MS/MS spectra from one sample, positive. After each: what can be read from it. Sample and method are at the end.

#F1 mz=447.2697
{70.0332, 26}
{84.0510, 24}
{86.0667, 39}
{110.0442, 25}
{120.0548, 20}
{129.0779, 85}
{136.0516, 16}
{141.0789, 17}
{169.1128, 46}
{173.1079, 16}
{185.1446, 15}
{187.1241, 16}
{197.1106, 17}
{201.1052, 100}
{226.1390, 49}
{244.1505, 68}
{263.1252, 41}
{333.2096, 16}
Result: Fragments with one fitting formula: 120.0548 C6H6N3+. It comes off at 153 s.

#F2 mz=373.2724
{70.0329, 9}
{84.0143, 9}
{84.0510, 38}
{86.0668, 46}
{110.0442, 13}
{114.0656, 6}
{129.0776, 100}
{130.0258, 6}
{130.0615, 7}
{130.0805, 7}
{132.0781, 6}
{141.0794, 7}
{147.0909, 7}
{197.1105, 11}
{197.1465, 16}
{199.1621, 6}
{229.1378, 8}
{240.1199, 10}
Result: Fragments with one fitting formula: 147.0909 C9H11N2+, 114.0656 C4H8N3O+. It comes off at 91 s.

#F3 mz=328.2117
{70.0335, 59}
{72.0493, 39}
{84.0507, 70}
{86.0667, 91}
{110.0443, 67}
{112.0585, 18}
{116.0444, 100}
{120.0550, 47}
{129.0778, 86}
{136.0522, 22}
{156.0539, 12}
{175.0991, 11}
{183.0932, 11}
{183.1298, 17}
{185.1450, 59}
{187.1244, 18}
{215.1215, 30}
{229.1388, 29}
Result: Fragments with one fitting formula: 120.0550 C6H6N3+. It comes off at 140 s.

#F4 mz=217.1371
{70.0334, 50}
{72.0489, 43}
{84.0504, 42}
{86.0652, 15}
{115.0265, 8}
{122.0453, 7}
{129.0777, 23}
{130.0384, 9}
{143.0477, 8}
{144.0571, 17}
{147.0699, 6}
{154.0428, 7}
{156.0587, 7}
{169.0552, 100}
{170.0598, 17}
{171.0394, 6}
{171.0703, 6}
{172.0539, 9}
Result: Unassigned. It comes off at 124 s.

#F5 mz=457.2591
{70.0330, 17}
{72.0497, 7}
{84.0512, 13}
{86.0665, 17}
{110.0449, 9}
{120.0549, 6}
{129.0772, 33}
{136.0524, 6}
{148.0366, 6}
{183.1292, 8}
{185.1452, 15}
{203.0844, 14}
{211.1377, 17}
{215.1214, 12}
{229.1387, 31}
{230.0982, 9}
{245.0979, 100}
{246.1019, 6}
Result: Fragments with one fitting formula: 120.0549 C6H6N3+. It comes off at 122 s.

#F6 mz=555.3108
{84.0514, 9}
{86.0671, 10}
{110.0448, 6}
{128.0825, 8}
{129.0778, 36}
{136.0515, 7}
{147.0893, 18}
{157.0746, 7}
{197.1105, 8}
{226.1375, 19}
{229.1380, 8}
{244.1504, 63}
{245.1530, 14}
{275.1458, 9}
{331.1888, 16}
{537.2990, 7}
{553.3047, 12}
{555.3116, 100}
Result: Precursor loses H2O to 537.2990. Tentative formulas, best first: C28H47N2O7S+ 0.27. It comes off at 127 s.

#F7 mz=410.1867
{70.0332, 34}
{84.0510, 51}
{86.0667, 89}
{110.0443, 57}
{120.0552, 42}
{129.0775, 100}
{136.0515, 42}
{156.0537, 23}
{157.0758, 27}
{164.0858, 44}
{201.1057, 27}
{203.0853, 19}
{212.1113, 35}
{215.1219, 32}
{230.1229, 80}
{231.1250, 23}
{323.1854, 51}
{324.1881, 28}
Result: Precursor loses C6H12O6 to 230.1229. Fragments with one fitting formula: 157.0758 C10H9N2+, 120.0552 C6H6N3+. It comes off at 140 s.

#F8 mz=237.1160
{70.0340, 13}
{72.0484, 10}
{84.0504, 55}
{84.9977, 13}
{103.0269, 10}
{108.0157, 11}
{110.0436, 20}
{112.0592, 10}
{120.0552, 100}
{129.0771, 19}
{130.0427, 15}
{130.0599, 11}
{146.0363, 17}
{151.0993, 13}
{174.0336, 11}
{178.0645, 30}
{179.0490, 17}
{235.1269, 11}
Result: Fragments with one fitting formula: 120.0552 C6H6N3+. It comes off at 76 s.

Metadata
Acquired on: impact HD
Study design: Amycolatopsis sp. AA4 was grown on ISP2 agar and extracted to profile its metabolites by LC-MS/MS. Culture extracts are run alongside uninoculated medium controls, analysis blanks and pooled QC samples.
Medium: ISP2 agar
Method: C18 reversed phase, positive ESI, Q-TOF (impact HD)
Run type: medium control
Extract: 50% methanol in water
Project: Amycolatopsis sp AA4 - small dataset
